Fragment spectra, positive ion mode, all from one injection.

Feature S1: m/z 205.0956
(115.0546) 51 = C9H7+ loss of C2H6N2O2
(116.0551) 14
(117.0588) 34
(118.0645) 100 = C8H8N+ loss of C3H5NO2
(119.0671) 26
(130.0645) 42 = C9H8N+ loss of C2H5NO2
(132.0800) 47 = C9H10N+ loss of C2H3NO2
(133.0856) 14
(142.0676) 19
(143.0710) 54
(144.0784) 29
(146.0599) 25 = C9H8NO+ loss of C2H5NO
(159.0919) 14 = C10H11N2+ loss of CH2O2
(170.0610) 23
Annotation: Likely formula C11H12N2O2 ([M+H]+, ion C11H13N2O2+). A better scan would help confirm this. Confidence 0.92. Retention 1.0 min.
Candidates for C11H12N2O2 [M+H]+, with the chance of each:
- Tryptophan, NC(Cc1c[nH]c2ccccc12)C(=O)O (0.30)
- not listed (0.70)

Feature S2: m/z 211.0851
(118.0538) 13
(124.9999) 11
(125.0710) 9
(129.0685) 11 = C10H9+ loss of C3H2N2O
(140.0515) 13
(144.0676) 12 = C9H8N2+•
(166.0601) 11
(168.0677) 100 = C11H8N2+•
(169.0698) 26
(182.0789) 16
(183.0899) 51 = C12H11N2+ loss of CO
(196.0614) 42 = C12H8N2O+•
(197.0637) 23
(211.0851) 39 = precursor
Annotation: Likely formula C13H10N2O ([M+H]+, ion C13H11N2O+). A better scan would help confirm this. Confidence 0.87. Retention 1.5 min.
Candidates, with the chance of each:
- Pyocyanin, C[n+]1c2ccccc2nc2c([O-])cccc21 as [M+H]+ (0.23)
- C[n+]1c2ccccc2nc2cc(O)ccc21 as [M]+ (0.09)
- not listed (0.68)

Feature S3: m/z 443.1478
(116.0729) 15
(122.0592) 10 = C7H8NO+
(129.1003) 9
(145.0929) 9
(214.9165) 9
(217.0726) 9
(233.0673) 100 = C13H10N2NaO+
(234.0672) 18 = C16H10O2+•
(251.0711) 10
(270.9377) 10
(271.1668) 10
(319.1671) 11
(373.1936) 10
(386.0133) 12
Annotation: [2M+Na]+ of C13H10N2O; best candidate, uncertain: Pyocyanin, C[n+]1c2ccccc2nc2c([O-])cccc21. Another ion of the same compound would help confirm this. Confidence 0.68. Retention 2.5 min.

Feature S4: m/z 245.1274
(96.0434) 15 = C5H6NO+
(109.0654) 13 = C7H9O+
(142.0514) 16 = C9H6N2+•
(146.0596) 18 = C9H8NO+ loss of C5H9NO
(153.0573) 15 = C11H7N+•
(174.0542) 100 = C10H8NO2+ loss of C4H9N
(175.0593) 23
(185.1068) 15 = C12H13N2+ loss of C2H4O2
(188.0709) 25 = C11H10NO2+ loss of C3H7N
(188.1118) 15
(196.0710) 14
(200.0649) 22
(202.0853) 27 = C12H12NO2+ loss of C2H5N
(228.1027) 15
Annotation: Likely formula C14H16N2O2 ([M+H]+, ion C14H17N2O2+). Confidence 0.81. Retention 3.7 min.

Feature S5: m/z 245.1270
(119.0472) 8
(120.0422) 11
(146.0605) 9 = C9H8NO+ loss of C5H9NO
(172.0751) 10 = C11H10NO+ loss of C3H7NO
(174.0539) 100 = C10H8NO2+ loss of C4H9N
(175.0572) 15
(186.0550) 10 = C11H8NO2+ loss of C3H9N
(199.1027) 7
(200.0682) 15
(200.1024) 16
(202.0847) 20 = C12H12NO2+ loss of C2H5N
(210.0908) 9 = C14H12NO+ loss of H2O + NH3
(227.1143) 8
(228.1025) 18 = C14H14NO2+ loss of NH3
Annotation: Likely formula C14H16N2O2 ([M+H]+, ion C14H17N2O2+). Confidence 0.78. Retention 3.7 min.

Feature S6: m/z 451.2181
(120.0795) 100 = C8H10N+
(121.0828) 21
(132.1013) 32 = C6H14NO2+
(136.0754) 13 = C8H10NO+
(143.1168) 22 = C7H15N2O+
(163.1094) 14 = C9H13N3+•
(173.0532) 21
(204.1014) 15 = C12H14NO2+
(209.1447) 15
(218.1038) 14 = C12H14N2O2+•
(237.0967) 15
(269.1280) 15 = C16H17N2O2+
(285.9734) 14
(349.1258) 15
Annotation: Tentative composition C21H31N4O7+. A better scan would help confirm this. Confidence 0.71. Retention 3.8 min.

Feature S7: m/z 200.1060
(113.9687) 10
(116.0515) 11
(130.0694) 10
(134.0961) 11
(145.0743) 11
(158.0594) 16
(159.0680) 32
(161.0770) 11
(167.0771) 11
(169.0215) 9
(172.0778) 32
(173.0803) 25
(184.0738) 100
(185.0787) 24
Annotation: Neutral losses: C3H6 to 158.0594. By mass alone: 134.0961 C9H12N+. No formula scored well. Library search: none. Retention 4.5 min.

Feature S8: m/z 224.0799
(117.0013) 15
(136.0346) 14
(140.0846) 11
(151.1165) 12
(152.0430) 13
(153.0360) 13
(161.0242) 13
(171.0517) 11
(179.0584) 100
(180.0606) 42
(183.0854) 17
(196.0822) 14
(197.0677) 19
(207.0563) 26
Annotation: [M+H]+ of C13H9N3O; a weak lead is phenazine-1-carboxamide, NC(=O)c1cccc2nc3ccccc3nc12 or something close to it. Much of the strong signal is not assigned to this ion. Retention 4.8 min.

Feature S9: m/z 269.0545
(95.0506) 6
(121.0533) 6
(127.1000) 6
(146.9965) 6
(159.0670) 6
(178.0518) 5
(179.0590) 100 = C12H7N2+ loss of C2H2O4
(180.0617) 26
(194.0487) 7
(199.0271) 6
(211.0495) 7 = C12H7N2O2+ loss of C2H2O2
(223.0487) 16 = C13H7N2O2+ loss of CH2O2
(227.0499) 11
(251.0458) 13
Annotation: [M+H]+ of C14H8N2O4; a weak lead is Phenazine-1,6-dicarboxylic acid, O=C(O)c1cccc2nc3c(C(=O)O)cccc3nc12 or something close to it. Confidence 0.58. Retention 4.8 min.
Candidates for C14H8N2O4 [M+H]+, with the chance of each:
- Phenazine-1,6-dicarboxylic acid, O=C(O)c1cccc2nc3c(C(=O)O)cccc3nc12 (0.32)
- phenazine-1,8-dicarboxylic acid, O=C(O)c1ccc2nc3cccc(C(=O)O)c3nc2c1 (0.09)
- phenazine-1,9-dicarboxylic acid, O=C(O)c1cccc2nc3cccc(C(=O)O)c3nc12 (0.06)
- phenazine-1,7-dicarboxylic acid, O=C(O)c1ccc2nc3c(C(=O)O)cccc3nc2c1 (0.06)
- not listed (0.47)

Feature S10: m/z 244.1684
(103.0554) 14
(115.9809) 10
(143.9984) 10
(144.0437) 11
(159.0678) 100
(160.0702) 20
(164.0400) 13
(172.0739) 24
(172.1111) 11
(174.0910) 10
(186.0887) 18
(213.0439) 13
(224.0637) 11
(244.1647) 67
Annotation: Ranked ion formulas (unconfirmed): C16H22NO+ (33% of fragment height). If right, neutral C16H21NO, [M+H]+. Assuming C16H22NO+: fragments: 174.0910 C11H12NO+, 172.1111 C12H14N+, 172.0739 C11H10NO+, 144.0437 C9H6NO+. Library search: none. Retention 4.8 min.

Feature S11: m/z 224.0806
(103.0574) 8
(121.0379) 9
(123.9862) 8
(136.0414) 11
(150.0310) 10
(153.0419) 13
(157.0855) 8
(163.1093) 9
(170.0569) 9
(171.0538) 17 = C10H7N2O+ loss of C3H3N
(179.0590) 100 = C12H7N2+ loss of CH3NO
(180.0696) 11
(181.0721) 12
(207.0513) 14
Annotation: [M+H]+ of C13H9N3O; a weak lead is phenazine-1-carboxamide, NC(=O)c1cccc2nc3ccccc3nc12 or something close to it. Confidence 0.58. Retention 4.9 min.
Candidates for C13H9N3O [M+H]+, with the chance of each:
- phenazine-1-carboxamide, NC(=O)c1cccc2nc3ccccc3nc12 (0.43)
- not listed (0.57)

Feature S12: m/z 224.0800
(91.0527) 6 = C7H7+
(123.0804) 6
(130.0654) 5 = C9H8N+ loss of C4H2N2O
(152.0486) 31 = C11H6N+ loss of C2H4N2O
(152.1005) 6
(154.9428) 6
(155.0319) 6
(171.0513) 10
(179.0591) 100 = C12H7N2+ loss of CH3NO
(180.0622) 15
(196.0869) 5 = C12H10N3+ loss of CO
(197.0688) 15 = C12H9N2O+ loss of HCN
(207.0537) 14 = C13H7N2O+ loss of NH3
(210.8906) 6
Annotation: [M+H]+ of C13H9N3O; a weak lead is phenazine-1-carboxamide, NC(=O)c1cccc2nc3ccccc3nc12 or something close to it. Confidence 0.58. Retention 4.9 min.
Candidates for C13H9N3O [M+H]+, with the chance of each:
- phenazine-1-carboxamide, NC(=O)c1cccc2nc3ccccc3nc12 (0.43)
- not listed (0.57)

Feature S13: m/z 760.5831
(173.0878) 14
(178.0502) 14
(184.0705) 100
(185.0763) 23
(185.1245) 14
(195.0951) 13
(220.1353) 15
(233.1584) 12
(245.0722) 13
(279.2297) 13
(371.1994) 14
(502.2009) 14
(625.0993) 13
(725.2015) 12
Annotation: Tentative composition C42H83NO8P+. Retention 5.1 min.

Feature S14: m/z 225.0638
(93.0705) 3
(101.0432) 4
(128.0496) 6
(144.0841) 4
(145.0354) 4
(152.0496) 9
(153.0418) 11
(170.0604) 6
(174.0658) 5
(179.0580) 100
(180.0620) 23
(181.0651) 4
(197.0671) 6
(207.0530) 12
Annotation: Ion formula C13H9N2O2+; adduct and structure open. A better scan would help confirm this. Retention 5.2 min.

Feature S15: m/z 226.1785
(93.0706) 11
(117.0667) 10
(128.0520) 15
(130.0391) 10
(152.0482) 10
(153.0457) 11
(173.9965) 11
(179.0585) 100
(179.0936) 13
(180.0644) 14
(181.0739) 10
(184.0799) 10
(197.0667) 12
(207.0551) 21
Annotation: Tentative composition C13H24NO2+. Much of the strong signal is not assigned to this ion. Retention 5.4 min.

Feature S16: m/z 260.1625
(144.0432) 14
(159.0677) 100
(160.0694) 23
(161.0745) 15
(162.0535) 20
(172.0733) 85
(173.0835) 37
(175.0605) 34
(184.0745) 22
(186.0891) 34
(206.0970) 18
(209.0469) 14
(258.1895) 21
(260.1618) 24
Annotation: Likely formula C16H21NO2 ([M+H]+, ion C16H22NO2+). Much of the strong signal is not assigned to this ion. Retention 5.5 min.

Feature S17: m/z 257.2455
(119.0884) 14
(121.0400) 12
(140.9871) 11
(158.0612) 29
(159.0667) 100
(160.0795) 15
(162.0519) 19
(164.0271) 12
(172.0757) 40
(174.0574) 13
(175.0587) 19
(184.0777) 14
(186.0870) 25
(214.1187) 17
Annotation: Tentative composition C16H33O2+. Much of the strong signal is not assigned to this ion. Retention 5.7 min.

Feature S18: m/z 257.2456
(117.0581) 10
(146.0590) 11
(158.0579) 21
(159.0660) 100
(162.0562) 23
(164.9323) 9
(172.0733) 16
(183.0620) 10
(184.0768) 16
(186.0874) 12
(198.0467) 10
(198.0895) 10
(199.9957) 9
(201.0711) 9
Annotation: Tentative composition C16H33O2+. Much of the strong signal is not assigned to this ion. Retention 5.8 min.

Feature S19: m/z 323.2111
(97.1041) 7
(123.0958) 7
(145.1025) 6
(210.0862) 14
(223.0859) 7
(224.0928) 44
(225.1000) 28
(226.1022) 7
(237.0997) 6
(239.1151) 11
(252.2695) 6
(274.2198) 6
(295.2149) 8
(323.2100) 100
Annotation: Tentative composition C21H27N2O+. A better scan would help confirm this. Retention 6.0 min.

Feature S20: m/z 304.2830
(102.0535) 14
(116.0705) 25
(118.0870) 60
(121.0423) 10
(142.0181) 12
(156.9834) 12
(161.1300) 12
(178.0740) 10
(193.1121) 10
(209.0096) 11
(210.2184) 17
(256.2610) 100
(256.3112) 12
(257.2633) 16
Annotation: Ion formula C17H38NO3+; adduct and structure open. Retention 6.2 min.

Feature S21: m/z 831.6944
(104.1054) 10
(184.0723) 100 = C5H15NO4P+
(189.1218) 14 = C8H17N2O3+
(239.0475) 10
(262.8804) 9
(267.1944) 7 = C16H27O3+
(337.0985) 8
(414.4282) 8 = C26H56NO2+
(437.1946) 23
(497.3436) 8
(678.7484) 8 = C46H96NO+
(687.6230) 8
(743.3655) 11
(831.6915) 8 = precursor
Annotation: Tentative composition C47H96N2O7P+. A better scan would help confirm this. Confidence 0.73. Retention 6.4 min.

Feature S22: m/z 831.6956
(123.0407) 8 = C2H7N2O4+
(135.0025) 8
(184.0726) 100 = C5H15NO4P+
(185.0748) 21
(198.7803) 8
(252.2128) 10
(252.2602) 8
(264.2618) 9
(417.2863) 10
(437.2003) 10
(466.0948) 8
(494.3336) 8
(666.7247) 10
(689.6473) 8
Annotation: Tentative composition C47H96N2O7P+. A better scan would help confirm this. Confidence 0.71. Retention 6.4 min.

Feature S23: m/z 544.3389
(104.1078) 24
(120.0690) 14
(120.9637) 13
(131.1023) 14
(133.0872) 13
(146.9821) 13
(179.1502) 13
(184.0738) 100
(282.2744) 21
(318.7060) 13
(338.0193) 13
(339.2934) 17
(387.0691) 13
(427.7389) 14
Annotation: Tentative composition C28H51NO7P+. A better scan would help confirm this. Retention 6.7 min.

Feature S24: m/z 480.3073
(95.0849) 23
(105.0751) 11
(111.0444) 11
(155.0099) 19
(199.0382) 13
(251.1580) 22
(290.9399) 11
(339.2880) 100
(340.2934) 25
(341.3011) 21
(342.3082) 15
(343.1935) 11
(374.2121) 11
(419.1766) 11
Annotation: Ion formula C23H47NO7P+; adduct and structure open. Retention 6.7 min.

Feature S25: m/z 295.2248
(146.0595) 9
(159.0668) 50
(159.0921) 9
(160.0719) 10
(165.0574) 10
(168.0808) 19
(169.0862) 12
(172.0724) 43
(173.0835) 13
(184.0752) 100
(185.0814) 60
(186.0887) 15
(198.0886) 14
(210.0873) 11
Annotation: No formula scored well. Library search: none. Retention 6.7 min.

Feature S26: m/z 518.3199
(104.1076) 58 = C5H14NO+
(141.0908) 16 = C8H13O2+
(146.9799) 26
(169.1015) 16 = C13H13+
(184.0719) 100
(219.1274) 17
(258.1666) 19 = C11H25NNaO4+
(287.3227) 18
(313.2701) 39
(459.2469) 94 = C21H41NaO7P+ loss of C3H9N
(460.2459) 21
(461.2535) 22
(477.2239) 16
(502.2983) 16
Annotation: Tentative composition C24H50NNaO7P+. Likely class: Glycerophospholipids. Confidence 0.75. Retention 6.9 min.

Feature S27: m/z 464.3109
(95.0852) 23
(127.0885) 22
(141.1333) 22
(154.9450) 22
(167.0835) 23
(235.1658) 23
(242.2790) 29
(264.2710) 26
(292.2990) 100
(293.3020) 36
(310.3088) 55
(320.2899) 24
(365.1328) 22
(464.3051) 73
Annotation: Tentatively the lipid LPE 18:0 (C23H48NO7P, [M+H-H2O]+). Retention 7.1 min.

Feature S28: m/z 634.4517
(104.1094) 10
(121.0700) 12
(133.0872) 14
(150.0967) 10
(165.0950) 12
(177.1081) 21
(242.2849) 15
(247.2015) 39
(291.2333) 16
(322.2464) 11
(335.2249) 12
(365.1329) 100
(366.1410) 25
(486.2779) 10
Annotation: Tentative composition C33H64NO10+. A better scan would help confirm this. Retention 7.1 min.

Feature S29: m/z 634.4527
(121.0654) 27 = C8H9O+
(133.0851) 100 = C6H13O3+
(149.0999) 14
(177.1095) 47
(178.1147) 14
(209.1168) 20 = C12H17O3+
(221.1422) 27
(247.2029) 81 = C17H27O+
(273.2184) 16 = C19H29O+
(291.2322) 89 = C19H31O2+
(292.2345) 20
(293.2234) 13 = C22H29+
(317.2408) 17
(364.2798) 15
Annotation: [M+NH4]+ of C33H60O10; best candidate, uncertain: Nonoxynol-9, CCCCCCCCCc1ccc(OCCOCCOCCOCCOCCOCCOCCOCCOCCO)cc1. Confidence 0.58. Retention 7.3 min.
Candidates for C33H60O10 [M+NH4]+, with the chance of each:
- Nonoxynol-9, CCCCCCCCCc1ccc(OCCOCCOCCOCCOCCOCCOCCOCCOCCO)cc1 (0.58)
- not listed (0.42)

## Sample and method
Source: Homo sapiens
Acquired on: maXis
Material: cystic fibrosis sputum
Dose: pH 7.5
Treatment: culture in medium at set pH
Clinical group: cystic fibrosis
Study: WinCF pH Experiment Dec 2015
Repository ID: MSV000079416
